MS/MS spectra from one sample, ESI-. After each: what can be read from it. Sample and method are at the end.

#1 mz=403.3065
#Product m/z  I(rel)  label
59.0135  1000  C2H3O2-
78.9586  45
227.0028  83
245.0137  37
305.0310  30
Tentative composition C22H43O6-. A better scan would help confirm this. (p = 0.84). Retention 66 s. Energy setting: 35.

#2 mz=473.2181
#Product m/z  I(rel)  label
59.0135  1000  C2H3O2-
Tentative composition C26H33O8-. A better scan would help confirm this. (p = 0.88). Retention 67 s. Energy setting: 35.

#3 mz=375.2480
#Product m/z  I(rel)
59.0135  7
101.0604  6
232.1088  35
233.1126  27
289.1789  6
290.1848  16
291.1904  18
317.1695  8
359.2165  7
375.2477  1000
Tentative composition C21H32N3O3-. What was isolated is the M+1 isotope of that ion. Retention 65 s. Energy setting: 35.

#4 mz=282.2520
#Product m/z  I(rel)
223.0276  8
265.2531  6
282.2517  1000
Tentative composition C18H33O2-. What was isolated is the M+1 isotope of that ion. Retention 64 s. Energy setting: 35.

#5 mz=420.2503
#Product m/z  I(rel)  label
374.2444  1000  C21H32N3O3- (CH2O2 lost)
375.2476  91
Tentative composition C22H34N3O5-. (p = 0.82). Retention 64 s. Energy setting: 35.

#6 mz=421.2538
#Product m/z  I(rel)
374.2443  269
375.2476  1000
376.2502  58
Tentative composition C22H34N3O5-. What was isolated is the M+1 isotope of that ion. Retention 66 s. Energy setting: 35.

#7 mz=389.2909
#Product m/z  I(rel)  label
59.0135  1000  C2H3O2-
Composition C21H41O6-; not identified further. A better scan would help confirm this. (p = 0.95). Retention 65 s. Energy setting: 35.

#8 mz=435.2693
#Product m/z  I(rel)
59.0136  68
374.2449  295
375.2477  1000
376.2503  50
Tentative composition C23H36N3O5-. What was isolated is the M+1 isotope of that ion. Retention 65 s. Energy setting: 35.

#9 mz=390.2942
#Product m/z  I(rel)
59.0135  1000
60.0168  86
Composition C21H41O6-; not identified further. What was isolated is the M+1 isotope of that ion. (p = 0.95). Retention 65 s. Energy setting: 35.

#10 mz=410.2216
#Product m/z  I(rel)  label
55.8919  56
59.0134  232  C2H3O2-
87.9155  56
138.8945  70
148.9473  73
227.2015  171  C14H27O2-
228.2046  101
372.2289  174
374.2444  1000  C21H32N3O3- (HCl lost)
379.8403  66
Tentatively CC(C)(C)C(=O)Nc1cc(NC(=O)C(C)(C)C)cc(NC(=O)C(C)(C)C)c1 (C21H33N3O3, [M+Cl]-). Class: Benzene and substituted derivatives. Another ion of the same compound would help confirm this. (p = 0.59). Retention 66 s. Energy setting: 35.

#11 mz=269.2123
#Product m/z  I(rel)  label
59.0135  1000  C2H3O2-
72.9927  66  C2HO3-
227.2016  23
269.2119  243  C16H29O3- precursor
Likely formula C16H30O3 ([M-H]-, ion C16H29O3-). (p = 0.79). Retention 66 s. Energy setting: 35.

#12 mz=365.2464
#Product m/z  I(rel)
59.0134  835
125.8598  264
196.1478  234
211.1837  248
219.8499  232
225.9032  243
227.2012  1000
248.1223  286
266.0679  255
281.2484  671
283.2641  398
Ranked ion formulas (unconfirmed): C18H38O5P-, score 0.71; C19H38ClO4-, score 0.28. The first would be C18H39O5P as [M-H]-. If C18H38O5P-: peaks explained: 283.2641 C18H35O2-, 281.2484 C18H33O2-, 227.2012 C14H27O2-, 59.0134 C2H3O2-. Retention 66 s. Energy setting: 35.

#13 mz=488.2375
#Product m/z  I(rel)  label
59.0135  23
68.9954  492  CF3-
112.9852  1000  C2F3O2-
359.1534  25
Tentatively CC(C)(C)C(=O)Nc1cc(NC(=O)C(C)(C)C)cc(NC(=O)C(C)(C)C)c1 (C21H33N3O3, [M+CF3COO]-). Another ion of the same compound would help confirm this. (p = 0.59). Retention 65 s. Energy setting: 35.

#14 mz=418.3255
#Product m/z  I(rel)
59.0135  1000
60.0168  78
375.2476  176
Composition C23H45O6-; not identified further. What was isolated is the M+1 isotope of that ion. (p = 0.96). Retention 65 s. Energy setting: 35.

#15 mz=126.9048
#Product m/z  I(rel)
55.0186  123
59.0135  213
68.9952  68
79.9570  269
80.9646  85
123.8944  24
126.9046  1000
Unknown. Retention 66 s. Energy setting: 35.

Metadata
Organism or sample type: Vibrio cholerae
MS platform: Thermo Fusion Orbitrap
Strain: N16961 background
Method: hilic neg
Material: bacterial cells
Sample metadata: factor: mutanat; sample source: Bacterial origin
Dataset: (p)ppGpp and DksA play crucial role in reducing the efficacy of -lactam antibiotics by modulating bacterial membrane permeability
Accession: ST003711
